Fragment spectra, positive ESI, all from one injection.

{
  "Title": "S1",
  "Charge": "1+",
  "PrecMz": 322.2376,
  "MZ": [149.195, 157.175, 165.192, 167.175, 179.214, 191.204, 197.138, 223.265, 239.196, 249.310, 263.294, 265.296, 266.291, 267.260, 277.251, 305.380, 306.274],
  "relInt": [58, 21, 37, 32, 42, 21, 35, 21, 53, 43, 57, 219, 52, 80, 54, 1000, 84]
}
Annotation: Ion formula probably C19H32NO3+. Some main peaks are unassigned, so the spectrum may be mixed. RT 739 s.

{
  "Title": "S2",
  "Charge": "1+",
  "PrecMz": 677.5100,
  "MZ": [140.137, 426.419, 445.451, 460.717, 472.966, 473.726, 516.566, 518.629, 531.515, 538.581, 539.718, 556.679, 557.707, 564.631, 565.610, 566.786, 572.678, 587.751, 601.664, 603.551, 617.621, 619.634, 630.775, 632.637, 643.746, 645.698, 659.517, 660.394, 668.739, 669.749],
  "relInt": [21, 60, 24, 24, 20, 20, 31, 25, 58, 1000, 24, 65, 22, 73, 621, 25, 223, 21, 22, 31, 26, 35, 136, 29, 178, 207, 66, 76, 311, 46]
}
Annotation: Ion formula probably C37H74O8P+. A better scan would help confirm this. Some main peaks are unassigned, so the spectrum may be mixed. RT 732 s.

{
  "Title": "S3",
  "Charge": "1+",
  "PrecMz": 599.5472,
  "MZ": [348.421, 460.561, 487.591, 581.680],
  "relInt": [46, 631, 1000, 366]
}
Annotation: The ion is C35H67N8+. A better scan would help confirm this. Some main peaks are unassigned, so the spectrum may be mixed. RT 725 s.

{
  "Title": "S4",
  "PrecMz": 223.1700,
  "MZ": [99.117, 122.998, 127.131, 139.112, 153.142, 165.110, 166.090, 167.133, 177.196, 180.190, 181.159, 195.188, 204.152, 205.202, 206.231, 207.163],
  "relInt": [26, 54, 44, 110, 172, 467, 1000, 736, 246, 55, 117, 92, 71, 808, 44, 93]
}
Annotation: Mass differences fit C2H2O to 181.159. Low-mass fragments fit 139.112 C9H15O+. RT 729 s.

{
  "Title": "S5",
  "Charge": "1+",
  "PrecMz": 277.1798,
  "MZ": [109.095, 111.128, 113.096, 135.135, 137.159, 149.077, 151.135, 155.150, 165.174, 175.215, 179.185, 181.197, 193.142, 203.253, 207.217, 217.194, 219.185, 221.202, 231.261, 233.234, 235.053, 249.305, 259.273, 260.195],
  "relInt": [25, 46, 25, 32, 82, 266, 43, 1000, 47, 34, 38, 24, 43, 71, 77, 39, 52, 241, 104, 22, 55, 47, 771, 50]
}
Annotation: The ion is C17H25O3+. A better scan would help confirm this. Some main peaks are unassigned, so the spectrum may be mixed. RT 708 s.

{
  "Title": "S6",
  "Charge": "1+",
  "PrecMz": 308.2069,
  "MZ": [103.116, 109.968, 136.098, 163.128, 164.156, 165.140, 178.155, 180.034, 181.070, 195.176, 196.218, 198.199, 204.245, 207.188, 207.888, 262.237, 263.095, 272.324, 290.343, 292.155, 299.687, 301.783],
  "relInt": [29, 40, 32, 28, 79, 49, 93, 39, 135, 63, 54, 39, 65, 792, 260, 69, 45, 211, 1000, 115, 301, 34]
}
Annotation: Ion formula probably C14H30NO6+. Another ion of the same compound would help confirm this. Some main peaks are unassigned, so the spectrum may be mixed. RT 737 s.

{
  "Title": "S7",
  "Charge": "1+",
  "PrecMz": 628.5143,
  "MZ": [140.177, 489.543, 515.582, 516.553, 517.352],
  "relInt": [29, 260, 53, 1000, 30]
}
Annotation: Reads as inorganic or metal-containing ion. A better scan would help confirm this. RT 753 s.

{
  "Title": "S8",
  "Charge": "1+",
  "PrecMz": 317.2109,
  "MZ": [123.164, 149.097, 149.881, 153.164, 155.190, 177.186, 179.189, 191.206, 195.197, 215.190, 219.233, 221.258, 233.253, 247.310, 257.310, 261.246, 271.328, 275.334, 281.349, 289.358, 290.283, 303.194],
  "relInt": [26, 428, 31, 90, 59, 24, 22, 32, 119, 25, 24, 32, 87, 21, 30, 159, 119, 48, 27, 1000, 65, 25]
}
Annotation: The ion is C20H29O3+. A better scan would help confirm this. Some main peaks are unassigned, so the spectrum may be mixed. RT 699 s.

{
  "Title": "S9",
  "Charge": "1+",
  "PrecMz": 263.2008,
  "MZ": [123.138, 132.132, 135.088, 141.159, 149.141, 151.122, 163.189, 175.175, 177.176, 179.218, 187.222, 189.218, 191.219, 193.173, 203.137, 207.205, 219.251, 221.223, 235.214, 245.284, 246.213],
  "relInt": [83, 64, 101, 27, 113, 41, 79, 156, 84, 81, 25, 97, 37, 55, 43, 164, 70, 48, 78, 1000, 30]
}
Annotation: Ion formula probably C17H27O2+. A better scan would help confirm this. Some main peaks are unassigned, so the spectrum may be mixed. RT 702 s.

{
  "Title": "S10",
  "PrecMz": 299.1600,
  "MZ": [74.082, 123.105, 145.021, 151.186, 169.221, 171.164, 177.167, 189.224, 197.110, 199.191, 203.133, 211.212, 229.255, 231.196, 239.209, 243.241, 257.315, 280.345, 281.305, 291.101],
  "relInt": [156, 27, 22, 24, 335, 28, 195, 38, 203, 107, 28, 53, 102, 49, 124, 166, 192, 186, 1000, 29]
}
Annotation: Ion formula probably C17H24NaO3+. Another ion of the same compound would help confirm this. Some main peaks are unassigned, so the spectrum may be mixed. RT 736 s.

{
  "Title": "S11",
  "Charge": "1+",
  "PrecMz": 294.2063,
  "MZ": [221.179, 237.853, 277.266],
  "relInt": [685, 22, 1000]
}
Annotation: Ion formula probably C17H28NO3+. A better scan would help confirm this. Some main peaks are unassigned, so the spectrum may be mixed. RT 719 s.

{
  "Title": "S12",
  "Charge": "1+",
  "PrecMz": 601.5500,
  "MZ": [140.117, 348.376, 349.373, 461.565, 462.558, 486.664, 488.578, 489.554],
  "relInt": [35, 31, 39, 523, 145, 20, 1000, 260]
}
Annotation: Reads as inorganic or metal-containing ion. RT 743 s.

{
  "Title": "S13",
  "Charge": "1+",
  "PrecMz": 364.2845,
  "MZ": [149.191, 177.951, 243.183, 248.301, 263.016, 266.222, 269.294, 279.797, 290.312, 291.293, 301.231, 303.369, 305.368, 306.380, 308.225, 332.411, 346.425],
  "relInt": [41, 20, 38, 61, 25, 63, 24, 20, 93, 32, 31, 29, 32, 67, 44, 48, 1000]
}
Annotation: Ion formula probably C22H38NO3+. Some main peaks are unassigned, so the spectrum may be mixed. RT 726 s.

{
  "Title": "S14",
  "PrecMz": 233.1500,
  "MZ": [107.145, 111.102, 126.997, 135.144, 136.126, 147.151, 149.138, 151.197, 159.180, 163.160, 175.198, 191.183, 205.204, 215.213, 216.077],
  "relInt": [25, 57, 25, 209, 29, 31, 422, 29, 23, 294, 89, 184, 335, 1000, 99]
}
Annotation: The ion is C13H22NaO2+. Another ion of the same compound would help confirm this. Some main peaks are unassigned, so the spectrum may be mixed. RT 746 s.

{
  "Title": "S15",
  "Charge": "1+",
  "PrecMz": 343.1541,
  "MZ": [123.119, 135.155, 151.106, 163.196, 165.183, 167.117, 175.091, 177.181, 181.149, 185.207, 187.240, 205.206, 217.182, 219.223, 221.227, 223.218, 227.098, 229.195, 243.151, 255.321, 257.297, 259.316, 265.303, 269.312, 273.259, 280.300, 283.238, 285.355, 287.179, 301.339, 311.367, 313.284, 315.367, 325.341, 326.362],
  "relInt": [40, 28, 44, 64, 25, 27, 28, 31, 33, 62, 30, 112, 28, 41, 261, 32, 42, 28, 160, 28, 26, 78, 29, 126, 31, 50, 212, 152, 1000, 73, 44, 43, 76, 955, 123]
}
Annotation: Ion formula probably C20H23O5+. A better scan would help confirm this. Some main peaks are unassigned, so the spectrum may be mixed. RT 760 s.

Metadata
Organism: Homo sapiens
Mass spectrometer: LTQ Orbitrap Velos
Material: primary human airway epithelial cells
Time: 48 h
Treatment: icMERS-CoV infection
Method: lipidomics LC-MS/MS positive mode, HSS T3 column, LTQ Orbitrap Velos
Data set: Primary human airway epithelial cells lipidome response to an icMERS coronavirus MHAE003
